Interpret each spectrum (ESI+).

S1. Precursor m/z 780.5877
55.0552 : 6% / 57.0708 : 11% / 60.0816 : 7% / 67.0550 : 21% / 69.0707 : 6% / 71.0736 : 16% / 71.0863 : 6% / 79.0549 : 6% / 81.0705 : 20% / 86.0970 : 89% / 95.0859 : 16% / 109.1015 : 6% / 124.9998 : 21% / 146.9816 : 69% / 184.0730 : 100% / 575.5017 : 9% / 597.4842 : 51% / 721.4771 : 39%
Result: Ion formula probably C45H83NO7P+. The spectrum may be mixed. Retention 429 s. CE 40.
Peak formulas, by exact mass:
55.0552 = C4H7+
57.0708 = C4H9+
60.0816 = C3H10N+
67.0550 = C5H7+
69.0707 = C5H9+
71.0863 = C5H11+
79.0549 = C6H7+
81.0705 = C6H9+
86.0970 = C5H12N+
95.0859 = C7H11+
109.1015 = C8H13+
124.9998 = C2H6O4P+
184.0730 = C5H15NO4P+
575.5017 = C37H67O4+
597.4842 = C32H70O7P+

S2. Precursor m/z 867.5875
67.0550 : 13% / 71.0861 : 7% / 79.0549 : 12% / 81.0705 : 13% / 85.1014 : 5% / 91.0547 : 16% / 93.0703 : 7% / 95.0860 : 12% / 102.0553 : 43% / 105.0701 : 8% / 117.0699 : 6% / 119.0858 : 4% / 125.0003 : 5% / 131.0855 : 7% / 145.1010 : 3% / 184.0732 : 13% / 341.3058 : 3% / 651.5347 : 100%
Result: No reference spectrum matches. No formula scored well. Small ions: 131.0855 C10H11+, 117.0699 C9H9+, 105.0701 C8H9+, 102.0553 C4H8NO2+, 95.0860 C7H11+, 93.0703 C7H9+, 91.0547 C7H7+, 81.0705 C6H9+, 79.0549 C6H7+, 71.0861 C5H11+, 67.0550 C5H7+. Possible markers: 91.0547 (benzyl or tropylium). Retention 430 s. CE 40.

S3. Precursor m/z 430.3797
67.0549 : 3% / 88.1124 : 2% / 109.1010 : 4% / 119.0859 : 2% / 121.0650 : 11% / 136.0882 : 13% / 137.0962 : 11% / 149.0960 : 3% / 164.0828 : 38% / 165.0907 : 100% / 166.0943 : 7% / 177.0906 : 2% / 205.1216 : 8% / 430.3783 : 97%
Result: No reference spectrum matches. Tentative formulas, best first: C27H48N3O+, score 0.17. Retention 429 s. CE 40.

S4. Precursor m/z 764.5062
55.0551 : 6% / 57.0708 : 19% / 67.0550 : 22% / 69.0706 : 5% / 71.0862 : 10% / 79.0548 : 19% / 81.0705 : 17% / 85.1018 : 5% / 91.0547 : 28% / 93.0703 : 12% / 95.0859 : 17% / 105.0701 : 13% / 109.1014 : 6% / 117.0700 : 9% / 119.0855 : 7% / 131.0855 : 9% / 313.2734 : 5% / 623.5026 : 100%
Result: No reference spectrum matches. No formula scored well. Small ions: 131.0855 C10H11+, 119.0855 C9H11+, 117.0700 C9H9+, 109.1014 C8H13+, 105.0701 C8H9+, 95.0859 C7H11+, 93.0703 C7H9+, 91.0547 C7H7+, 85.1018 C6H13+, 81.0705 C6H9+, 79.0548 C6H7+, 71.0862 C5H11+, 69.0706 C5H9+, 67.0550 C5H7+, 57.0708 C4H9+, 55.0551 C4H7+. Possible markers: 91.0547 (benzyl or tropylium). The spectrum may be mixed. Retention 426 s. CE 40.

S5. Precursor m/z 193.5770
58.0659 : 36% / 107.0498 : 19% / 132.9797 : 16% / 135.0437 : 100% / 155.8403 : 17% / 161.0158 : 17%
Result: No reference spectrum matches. No formula scored well. The spectrum may be mixed. Retention 426 s. CE 40.

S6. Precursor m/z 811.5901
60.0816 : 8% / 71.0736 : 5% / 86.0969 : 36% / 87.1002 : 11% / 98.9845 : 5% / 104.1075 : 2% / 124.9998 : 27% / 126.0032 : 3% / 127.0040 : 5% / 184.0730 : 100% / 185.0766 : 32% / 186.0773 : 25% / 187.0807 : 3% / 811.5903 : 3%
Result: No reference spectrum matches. No formula scored well. Small ions: 86.0969 C5H12N+, 60.0816 C3H10N+. Retention 428 s. CE 40.

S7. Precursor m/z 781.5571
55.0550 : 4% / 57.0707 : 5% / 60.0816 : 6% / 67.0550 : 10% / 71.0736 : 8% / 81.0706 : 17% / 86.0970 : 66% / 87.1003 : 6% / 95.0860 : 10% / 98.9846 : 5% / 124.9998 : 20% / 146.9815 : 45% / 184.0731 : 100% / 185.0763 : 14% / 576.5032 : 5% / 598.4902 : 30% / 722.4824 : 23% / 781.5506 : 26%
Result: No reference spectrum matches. No formula scored well. Small ions: 95.0860 C7H11+, 86.0970 C5H12N+, 81.0706 C6H9+, 67.0550 C5H7+, 60.0816 C3H10N+. Retention 427 s. CE 40.

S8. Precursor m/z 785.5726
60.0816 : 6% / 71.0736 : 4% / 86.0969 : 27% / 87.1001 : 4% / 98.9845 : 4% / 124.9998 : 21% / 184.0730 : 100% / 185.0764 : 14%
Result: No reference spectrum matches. No formula scored well. Small ions: 86.0969 C5H12N+, 60.0816 C3H10N+. The spectrum may be mixed. Retention 429 s. CE 40.

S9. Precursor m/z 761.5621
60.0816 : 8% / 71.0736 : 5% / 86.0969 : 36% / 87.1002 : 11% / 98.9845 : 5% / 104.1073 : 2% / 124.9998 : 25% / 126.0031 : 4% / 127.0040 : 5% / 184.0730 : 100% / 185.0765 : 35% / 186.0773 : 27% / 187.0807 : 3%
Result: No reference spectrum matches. No formula scored well. Small ions: 127.0040 C5H3O4+, 86.0969 C5H12N+, 60.0816 C3H10N+. The spectrum may be mixed. Retention 426 s. CE 40.

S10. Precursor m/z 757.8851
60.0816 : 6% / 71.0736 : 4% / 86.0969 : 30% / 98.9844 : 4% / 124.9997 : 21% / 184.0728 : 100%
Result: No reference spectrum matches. No formula scored well. Small ions: 86.0969 C5H12N+, 60.0816 C3H10N+. Retention 426 s. CE 40.

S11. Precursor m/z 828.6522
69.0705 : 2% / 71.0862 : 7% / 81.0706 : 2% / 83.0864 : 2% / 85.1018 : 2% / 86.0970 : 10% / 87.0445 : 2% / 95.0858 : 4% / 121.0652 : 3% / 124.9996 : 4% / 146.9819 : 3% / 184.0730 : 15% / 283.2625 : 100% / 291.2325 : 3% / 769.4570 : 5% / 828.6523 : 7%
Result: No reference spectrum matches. No formula scored well. Small ions: 86.0970 C5H12N+, 71.0862 C5H11+. Retention 428 s. CE 40.

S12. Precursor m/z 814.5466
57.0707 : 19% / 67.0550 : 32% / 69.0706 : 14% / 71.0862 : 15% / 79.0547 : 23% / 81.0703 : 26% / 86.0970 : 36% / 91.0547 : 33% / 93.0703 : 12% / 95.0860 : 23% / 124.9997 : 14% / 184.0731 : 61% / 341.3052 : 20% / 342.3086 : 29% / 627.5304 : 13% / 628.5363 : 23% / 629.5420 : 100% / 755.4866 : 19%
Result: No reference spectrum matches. No formula scored well. Small ions: 95.0860 C7H11+, 93.0703 C7H9+, 91.0547 C7H7+, 86.0970 C5H12N+, 81.0703 C6H9+, 79.0547 C6H7+, 71.0862 C5H11+, 69.0706 C5H9+, 67.0550 C5H7+, 57.0707 C4H9+. Possible markers: 91.0547 (benzyl or tropylium). Retention 427 s. CE 40.

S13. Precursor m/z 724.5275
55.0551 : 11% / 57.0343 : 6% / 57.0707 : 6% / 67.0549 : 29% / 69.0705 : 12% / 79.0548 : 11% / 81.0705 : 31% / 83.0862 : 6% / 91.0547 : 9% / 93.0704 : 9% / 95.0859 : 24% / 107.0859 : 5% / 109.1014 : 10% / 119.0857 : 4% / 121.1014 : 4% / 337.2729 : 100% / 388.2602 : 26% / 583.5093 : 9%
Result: Likely the lipid PE O-36:5 (C41H74NO7P, [M+H]+). Retention 430 s. CE 40.
Peak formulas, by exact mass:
55.0551 = C4H7+
57.0343 = C3H5O+
57.0707 = C4H9+
67.0549 = C5H7+
69.0705 = C5H9+
79.0548 = C6H7+
81.0705 = C6H9+
83.0862 = C6H11+
91.0547 = C7H7+
93.0704 = C7H9+
95.0859 = C7H11+
107.0859 = C8H11+
109.1014 = C8H13+
119.0857 = C9H11+
121.1014 = C9H13+
337.2729 = C21H37O3+
388.2602 = C20H39NO4P+
583.5093 = C39H67O3+

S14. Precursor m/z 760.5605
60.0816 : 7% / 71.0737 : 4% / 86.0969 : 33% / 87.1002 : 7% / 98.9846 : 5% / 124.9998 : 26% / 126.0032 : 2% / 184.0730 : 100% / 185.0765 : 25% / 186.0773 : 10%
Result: Ion formula probably C40H79N3O8P+. Another ion of the same compound would help confirm this. The spectrum may be mixed. Retention 427 s. CE 40.
Peak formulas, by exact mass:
60.0816 = C3H10N+
86.0969 = C5H12N+
98.9846 = H4O4P+
124.9998 = C2H6O4P+

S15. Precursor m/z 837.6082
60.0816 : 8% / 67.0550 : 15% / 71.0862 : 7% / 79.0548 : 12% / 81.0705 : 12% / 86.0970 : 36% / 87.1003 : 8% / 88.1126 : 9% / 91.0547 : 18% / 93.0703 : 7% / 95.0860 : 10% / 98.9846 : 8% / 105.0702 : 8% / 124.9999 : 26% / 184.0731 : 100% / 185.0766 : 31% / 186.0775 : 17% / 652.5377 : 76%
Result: Ion formula probably C47H86N2O8P+. The spectrum may be mixed. Retention 426 s. CE 40.
Peak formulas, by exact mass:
60.0816 = C3H10N+
67.0550 = C5H7+
71.0862 = C5H11+
79.0548 = C6H7+
81.0705 = C6H9+
86.0970 = C5H12N+
88.1126 = C5H14N+
91.0547 = C7H7+
93.0703 = C7H9+
95.0860 = C7H11+
98.9846 = H4O4P+
105.0702 = C8H9+
124.9999 = C2H6O4P+
184.0731 = C5H15NO4P+

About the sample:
Source: Mus musculus
Acquired on: Thermo Q Exactive Plus Orbitrap
Run details: material: heart; method: positive ion mode, reversed phase C18; genotype: Fgf21 floxed control (wild type); treatment: transverse aortic constriction; time: 3 days post-surgery; surgery: TAC
Data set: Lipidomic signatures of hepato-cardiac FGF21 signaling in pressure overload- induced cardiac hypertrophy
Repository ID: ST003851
